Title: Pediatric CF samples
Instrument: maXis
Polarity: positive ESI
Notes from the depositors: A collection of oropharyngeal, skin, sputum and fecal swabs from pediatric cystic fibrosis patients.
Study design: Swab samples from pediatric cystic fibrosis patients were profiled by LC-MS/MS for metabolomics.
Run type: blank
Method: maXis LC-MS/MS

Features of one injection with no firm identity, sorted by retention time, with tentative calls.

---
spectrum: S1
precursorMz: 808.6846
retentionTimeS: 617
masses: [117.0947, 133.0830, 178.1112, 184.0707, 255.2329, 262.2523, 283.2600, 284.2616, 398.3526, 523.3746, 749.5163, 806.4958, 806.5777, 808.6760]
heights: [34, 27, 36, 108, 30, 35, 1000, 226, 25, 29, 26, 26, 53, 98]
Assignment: Best ion formula, uncertain: C45H94NO10+. A better scan would help confirm this. Much of the strong signal is not assigned to this ion.

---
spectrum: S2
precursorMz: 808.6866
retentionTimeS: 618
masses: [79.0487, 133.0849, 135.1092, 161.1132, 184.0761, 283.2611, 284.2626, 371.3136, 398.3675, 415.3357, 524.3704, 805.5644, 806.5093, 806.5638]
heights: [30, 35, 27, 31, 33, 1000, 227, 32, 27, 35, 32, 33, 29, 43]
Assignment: Tentatively CCCCCCCCCCCCCCCC(=O)OCCOCCOCCOCCOCCOCCOCCOCCOCCCCCCCCCCCCC or a related isomer (C45H90O10, [M+NH4]+). A better scan would help confirm this.
Possible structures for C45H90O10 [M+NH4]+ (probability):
- CCCCCCCCCCCCCCCC(=O)OCCOCCOCCOCCOCCOCCOCCOCCOCCCCCCCCCCCCC (0.52)
- none of these (0.48)
Peak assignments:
- 283.2611 = C18H35O2+

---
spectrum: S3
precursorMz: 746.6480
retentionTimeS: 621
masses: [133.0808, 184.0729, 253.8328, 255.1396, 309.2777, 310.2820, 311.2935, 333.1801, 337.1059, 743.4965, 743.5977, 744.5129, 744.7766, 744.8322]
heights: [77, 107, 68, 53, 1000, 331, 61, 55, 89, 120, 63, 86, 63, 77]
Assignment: Best ion formula, uncertain: C43H88NO8+. This ion alone may not settle the call.
Peak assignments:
- 184.0729 = C9H12O4+•
- 309.2777 = C20H37O2+
- 311.2935 = C20H39O2+

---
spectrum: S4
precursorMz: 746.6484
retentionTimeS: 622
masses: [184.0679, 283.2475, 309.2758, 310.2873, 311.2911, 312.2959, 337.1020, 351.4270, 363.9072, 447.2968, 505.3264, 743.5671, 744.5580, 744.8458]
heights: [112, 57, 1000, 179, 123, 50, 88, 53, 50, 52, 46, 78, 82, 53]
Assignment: Best ion formula, uncertain: C43H88NO8+. This ion alone may not settle the call.

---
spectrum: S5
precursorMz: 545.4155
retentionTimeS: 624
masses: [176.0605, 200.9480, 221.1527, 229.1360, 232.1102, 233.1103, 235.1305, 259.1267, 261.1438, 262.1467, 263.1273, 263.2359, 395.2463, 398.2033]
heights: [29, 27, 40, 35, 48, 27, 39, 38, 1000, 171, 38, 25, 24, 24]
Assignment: Best ion formula, uncertain: C32H58NaO5+. A better scan would help confirm this.

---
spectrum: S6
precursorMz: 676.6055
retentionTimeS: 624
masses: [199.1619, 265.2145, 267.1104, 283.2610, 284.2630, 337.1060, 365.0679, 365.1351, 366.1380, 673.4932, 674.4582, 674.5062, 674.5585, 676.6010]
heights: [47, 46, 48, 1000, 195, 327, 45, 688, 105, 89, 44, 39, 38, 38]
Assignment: Tentatively CCCCCCCCCCCCCCCC(=O)OCCOCCOCCOCCOCCOCCCCCCCCCCCCC or a related isomer (C39H78O7, [M+NH4]+).

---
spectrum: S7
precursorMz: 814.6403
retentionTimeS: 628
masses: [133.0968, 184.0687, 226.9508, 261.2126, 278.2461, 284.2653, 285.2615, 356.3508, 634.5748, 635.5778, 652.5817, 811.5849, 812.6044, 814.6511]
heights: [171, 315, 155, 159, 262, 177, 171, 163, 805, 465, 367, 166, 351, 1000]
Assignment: Best ion formula, uncertain: C46H88NO10+. A better scan would help confirm this.

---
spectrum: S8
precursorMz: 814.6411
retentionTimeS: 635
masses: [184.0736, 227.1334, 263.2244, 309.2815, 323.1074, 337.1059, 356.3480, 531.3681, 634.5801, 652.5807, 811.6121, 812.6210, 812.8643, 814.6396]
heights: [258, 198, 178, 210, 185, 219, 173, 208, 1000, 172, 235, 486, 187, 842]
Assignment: Best ion formula, uncertain: C46H88NO10+. A better scan would help confirm this.
